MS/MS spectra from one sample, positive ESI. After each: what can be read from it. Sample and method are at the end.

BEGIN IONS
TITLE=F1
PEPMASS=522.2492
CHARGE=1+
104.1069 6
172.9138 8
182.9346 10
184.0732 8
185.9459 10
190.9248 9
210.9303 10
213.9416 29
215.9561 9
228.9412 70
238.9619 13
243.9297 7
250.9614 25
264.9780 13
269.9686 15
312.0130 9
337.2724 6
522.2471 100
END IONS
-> Fragments with one fitting formula: 104.1069 C5H14NO+. Tentative formulas, best first: C25H41NNaO7S+, score 0.20. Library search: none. RT = 16.5 min Collision energy 32.

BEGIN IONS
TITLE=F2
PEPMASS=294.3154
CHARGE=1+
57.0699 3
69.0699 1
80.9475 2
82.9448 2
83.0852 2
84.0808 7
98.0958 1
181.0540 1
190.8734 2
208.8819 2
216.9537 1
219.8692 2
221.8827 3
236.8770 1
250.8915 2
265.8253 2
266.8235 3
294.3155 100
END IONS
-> Tentative composition C20H40N+. RT = 16.5 min Collision energy 32.

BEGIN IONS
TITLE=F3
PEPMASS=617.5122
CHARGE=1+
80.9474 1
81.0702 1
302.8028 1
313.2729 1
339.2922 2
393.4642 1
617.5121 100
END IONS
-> Tentative composition C37H70NaO5+. This scan alone may not settle the call. RT = 16.5 min Collision energy 32.

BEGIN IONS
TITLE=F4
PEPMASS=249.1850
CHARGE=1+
133.0650 5 C9H9O+
150.0676 8
161.0962 100 C11H13O+ (loss of C5H12O)
176.1196 11 C12H16O+•
233.1535 3
249.1847 50 precursor
END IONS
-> Ion C16H25O2+, likely [M+H]+ of C16H24O2; structure open. Likely class: Organooxygen compounds. (p = 0.87) The spectrum may be mixed. RT = 16.5 min Collision energy 32.

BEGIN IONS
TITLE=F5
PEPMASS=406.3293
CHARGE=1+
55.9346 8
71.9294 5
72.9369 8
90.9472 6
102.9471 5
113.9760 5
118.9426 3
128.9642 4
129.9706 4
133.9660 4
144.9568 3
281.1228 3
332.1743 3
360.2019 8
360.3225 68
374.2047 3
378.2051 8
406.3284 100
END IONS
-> Tentative composition C23H45NNaO3+. This scan alone may not settle the call. RT = 16.5 min Collision energy 32.

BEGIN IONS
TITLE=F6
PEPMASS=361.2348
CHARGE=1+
72.9368 5
80.9476 3
81.0312 4 C3H6NaO+
81.0696 2
90.9479 2
128.9630 3
178.9787 3
185.0574 100
213.0330 3
227.0390 3
241.0547 3
243.1008 16
265.0859 4
273.1461 84 C15H22NaO3+ (loss of C5H12O)
311.1476 3
329.2331 2
357.1544 7
359.1671 17
END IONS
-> Tentative composition C20H34NaO4+. This scan alone may not settle the call. (p = 0.83). RT = 16.5 min Collision energy 32.
Ranked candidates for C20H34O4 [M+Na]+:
- aphidicolin, CC1(CO)C(O)CCC2(C)C1CCC1CC3CC12CCC3(O)CO, p=11%
- something else, p=89%

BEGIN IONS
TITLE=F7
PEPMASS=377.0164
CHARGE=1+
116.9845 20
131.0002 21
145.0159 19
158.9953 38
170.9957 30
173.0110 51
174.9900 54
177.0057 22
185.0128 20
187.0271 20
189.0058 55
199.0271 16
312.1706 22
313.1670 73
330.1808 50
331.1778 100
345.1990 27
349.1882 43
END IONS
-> Likely inorganic or metal-containing ion. This scan alone may not settle the call. (p = 0.78) The spectrum may be mixed. RT = 16.5 min Collision energy 32.

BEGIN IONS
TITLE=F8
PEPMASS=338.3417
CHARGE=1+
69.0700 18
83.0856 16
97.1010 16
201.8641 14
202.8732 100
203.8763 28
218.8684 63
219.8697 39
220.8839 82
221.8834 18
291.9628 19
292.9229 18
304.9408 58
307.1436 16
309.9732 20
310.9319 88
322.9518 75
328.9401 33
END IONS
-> Tentative composition C22H44NO+. Some main peaks are unassigned, so the spectrum may be mixed. The spectrum may be mixed. RT = 16.5 min Collision energy 32.

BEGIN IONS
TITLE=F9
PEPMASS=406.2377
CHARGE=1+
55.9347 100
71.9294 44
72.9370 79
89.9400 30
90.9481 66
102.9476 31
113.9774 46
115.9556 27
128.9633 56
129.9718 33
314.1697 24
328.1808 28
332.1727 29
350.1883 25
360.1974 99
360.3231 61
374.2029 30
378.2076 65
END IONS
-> Probably not a sample metabolite as such: iron adduct ion, FeC18H39N4ONa+. (p = 0.86). RT = 16.6 min Collision energy 32.

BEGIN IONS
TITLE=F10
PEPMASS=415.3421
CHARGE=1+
57.0338 89 C3H5O+
57.0702 65 C4H9+
67.0545 20 C5H7+
69.0701 17 C5H9+
71.0856 69 C5H11+
75.0441 100 C3H7O2+
81.0701 39 C6H9+
83.0855 26 C6H11+
85.1012 47 C6H13+
95.0855 65 C7H11+
97.1013 42 C7H13+
109.1013 43 C8H13+
111.1167 19 C8H15+
123.1166 26 C9H15+
131.0703 67 C6H11O3+
137.1324 12 C10H17+
267.2683 41 C18H35O+
341.3071 11
END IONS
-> Ion C24H47O5+, likely [M+H]+ of C24H46O5; structure open. Likely class: Glycerolipids. (p = 0.80). RT = 16.6 min Collision energy 32.
Ranked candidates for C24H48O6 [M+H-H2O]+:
- 3-(2,3-Dihydroxypropoxy)-2-hydroxypropyl stearate, CCCCCCCCCCCCCCCCCC(=O)OCC(O)COCC(O)CO, p=11%
- [2-(2,3-dihydroxypropoxy)-3-hydroxypropyl] octadecanoate, CCCCCCCCCCCCCCCCCC(=O)OCC(CO)OCC(O)CO, p=3%
- something else, p=86%

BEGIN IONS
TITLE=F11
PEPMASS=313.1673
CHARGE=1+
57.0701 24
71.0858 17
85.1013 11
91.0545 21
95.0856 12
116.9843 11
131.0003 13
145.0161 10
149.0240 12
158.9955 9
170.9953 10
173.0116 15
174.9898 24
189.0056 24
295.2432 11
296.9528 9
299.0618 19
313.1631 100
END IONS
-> Fragments with one fitting formula: 95.0856 C7H11+, 91.0545 C7H7+, 85.1013 C6H13+, 71.0858 C5H11+, 57.0701 C4H9+. No confident formula. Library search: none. The spectrum may be mixed. RT = 16.6 min Collision energy 32.

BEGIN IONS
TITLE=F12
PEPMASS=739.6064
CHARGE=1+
381.2974 100 C21H42NaO4+
END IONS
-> Likely the lipid MG 18:0 (C21H42O4, [2M+Na]+). Another ion of the same compound would help confirm this. (p = 0.89). RT = 16.6 min Collision energy 32.

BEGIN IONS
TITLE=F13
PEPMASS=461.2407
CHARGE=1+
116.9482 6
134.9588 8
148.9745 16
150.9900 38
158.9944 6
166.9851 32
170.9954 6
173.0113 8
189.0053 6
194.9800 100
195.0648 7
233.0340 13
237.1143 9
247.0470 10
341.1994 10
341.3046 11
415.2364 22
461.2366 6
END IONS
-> Losses from the precursor: CH2O2 to 415.2364. Tentative formulas, best first: C22H38ClN2O6+, score 0.36. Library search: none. RT = 16.6 min Collision energy 32.

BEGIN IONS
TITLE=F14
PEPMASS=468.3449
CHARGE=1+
57.0338 14 C3H5O+
57.0701 21 C4H9+
62.0603 100 C2H8NO+
71.0855 23 C5H11+
75.0441 57 C3H7O2+
85.1012 19 C6H13+
98.9843 33 H4O4P+
142.0271 13 C2H9NO4P+
155.0103 16 C3H8O5P+
173.0224 14
296.3235 20
314.3330 9
327.3254 27 C21H43O2+
424.2628 16
425.3027 59 C21H46O6P+ (loss of C2H5N)
436.2489 9
450.3300 14
468.3462 21 precursor
END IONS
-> Tentatively the lipid LPE O-18:0 (C23H50NO6P, [M+H]+). (p = 0.69). RT = 16.6 min Collision energy 32.

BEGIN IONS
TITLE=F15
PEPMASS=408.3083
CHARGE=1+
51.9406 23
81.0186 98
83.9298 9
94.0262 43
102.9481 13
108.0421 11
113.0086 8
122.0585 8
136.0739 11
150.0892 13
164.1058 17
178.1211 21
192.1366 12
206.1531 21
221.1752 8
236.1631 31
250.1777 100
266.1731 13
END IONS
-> No confident formula. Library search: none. RT = 16.6 min Collision energy 32.

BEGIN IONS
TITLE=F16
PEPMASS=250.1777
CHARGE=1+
67.0546 5 C5H7+
68.0573 2
69.0696 2 C5H9+
81.0700 8 C6H9+
82.0726 4
83.0850 2 C6H11+
84.0886 1
95.0855 11 C7H11+
96.0889 8
97.1009 2 C7H13+
98.9836 2
109.1011 7 C8H13+
110.1047 5
123.1165 3 C9H15+
124.1206 2
173.0107 1
235.9615 1
250.1783 100 precursor
END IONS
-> [M+Na]+ of C13H25NO2; a weak lead is 13-aminotridec-8-enoic acid, NCCCCC=CCCCCCCC(=O)O or something close to it. Likely class: Fatty Acyls. Another ion of the same compound would help confirm this. (p = 0.64). RT = 16.6 min Collision energy 32.

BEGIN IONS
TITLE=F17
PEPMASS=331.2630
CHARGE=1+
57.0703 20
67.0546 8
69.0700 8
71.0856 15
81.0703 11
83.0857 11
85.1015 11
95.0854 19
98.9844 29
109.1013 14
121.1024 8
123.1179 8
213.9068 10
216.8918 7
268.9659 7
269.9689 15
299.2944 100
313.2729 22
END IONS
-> Tentative composition C22H35O2+. RT = 16.6 min Collision energy 32.

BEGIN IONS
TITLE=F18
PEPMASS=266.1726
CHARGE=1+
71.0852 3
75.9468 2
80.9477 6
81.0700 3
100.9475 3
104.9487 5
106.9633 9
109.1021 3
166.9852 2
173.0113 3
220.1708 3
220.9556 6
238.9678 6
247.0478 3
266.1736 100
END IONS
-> Ion formula C13H25NNaO3+; adduct and structure open. Another ion of the same compound would help confirm this. RT = 16.6 min Collision energy 32.

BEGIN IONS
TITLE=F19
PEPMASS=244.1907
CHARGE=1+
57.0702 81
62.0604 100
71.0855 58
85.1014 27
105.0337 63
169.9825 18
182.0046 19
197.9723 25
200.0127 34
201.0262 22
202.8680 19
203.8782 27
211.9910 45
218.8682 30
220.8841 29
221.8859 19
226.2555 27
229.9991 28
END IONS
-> Ion C13H26NO3+, likely [M+H]+ of C13H25NO3; structure open. The spectrum may be mixed. RT = 16.6 min Collision energy 32.

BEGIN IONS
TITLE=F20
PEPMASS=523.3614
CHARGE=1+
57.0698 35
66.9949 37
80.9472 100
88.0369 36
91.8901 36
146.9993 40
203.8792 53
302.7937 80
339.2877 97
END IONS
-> Ion formula C28H52NaO7+; adduct and structure open. This scan alone may not settle the call. RT = 16.6 min Collision energy 32.

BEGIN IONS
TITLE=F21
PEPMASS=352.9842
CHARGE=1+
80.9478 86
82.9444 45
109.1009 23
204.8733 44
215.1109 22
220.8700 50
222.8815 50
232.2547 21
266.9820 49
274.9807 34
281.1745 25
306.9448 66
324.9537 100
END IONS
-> Likely inorganic or metal-containing ion. (p = 0.80) The spectrum may be mixed. RT = 16.6 min Collision energy 32.

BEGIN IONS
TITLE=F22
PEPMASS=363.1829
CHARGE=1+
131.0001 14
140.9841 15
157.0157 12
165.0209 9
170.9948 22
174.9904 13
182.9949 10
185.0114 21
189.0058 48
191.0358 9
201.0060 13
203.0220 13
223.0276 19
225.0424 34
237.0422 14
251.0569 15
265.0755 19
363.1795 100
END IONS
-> Likely metal adduct ion. (p = 0.92) The spectrum may be mixed. RT = 16.6 min Collision energy 32.

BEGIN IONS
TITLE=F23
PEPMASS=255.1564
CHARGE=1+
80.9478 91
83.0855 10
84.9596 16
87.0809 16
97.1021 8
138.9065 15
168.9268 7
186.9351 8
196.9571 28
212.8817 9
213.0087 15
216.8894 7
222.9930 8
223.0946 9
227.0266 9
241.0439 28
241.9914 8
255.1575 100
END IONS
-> Fragments with one fitting formula: 87.0809 C5H11O+, 83.0855 C6H11+. No confident formula. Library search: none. The spectrum may be mixed. RT = 16.6 min Collision energy 32.

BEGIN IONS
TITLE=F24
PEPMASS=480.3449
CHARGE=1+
80.9473 8
84.0810 6 C5H10N+
155.0109 5 C3H8O5P+
181.9524 4
234.9942 3
308.3316 100 C21H42N+
326.3417 41 C21H44NO+
327.3488 3
339.2917 3
401.2106 3
462.3361 23 C24H49NO5P+ (loss of H2O)
480.3515 45
END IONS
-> Likely the lipid LPE O-19:1 (C24H50NO6P, [M+H]+). (p = 0.86). RT = 16.7 min Collision energy 32.

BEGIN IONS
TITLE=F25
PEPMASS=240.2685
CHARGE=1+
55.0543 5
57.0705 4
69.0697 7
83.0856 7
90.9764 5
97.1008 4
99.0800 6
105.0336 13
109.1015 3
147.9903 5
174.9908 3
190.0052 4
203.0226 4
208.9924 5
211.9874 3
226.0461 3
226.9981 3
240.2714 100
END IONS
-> Fragments with one fitting formula: 97.1008 C7H13+, 83.0856 C6H11+, 69.0697 C5H9+, 57.0705 C4H9+, 55.0543 C4H7+. No confident formula. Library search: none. The spectrum may be mixed. RT = 16.7 min Collision energy 32.

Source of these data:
Species: Homo sapiens
MS platform: Thermo Q Exactive HF-X Orbitrap
Run details: clinical group: low semen quality; material: seminal plasma; birth outcome: Not-live birth; seminal quality: LSQ; chromatography: Reversed phase; Acquity UPLC HSS T3 C18 (100 x 2.1mm, 1.8um)
Title: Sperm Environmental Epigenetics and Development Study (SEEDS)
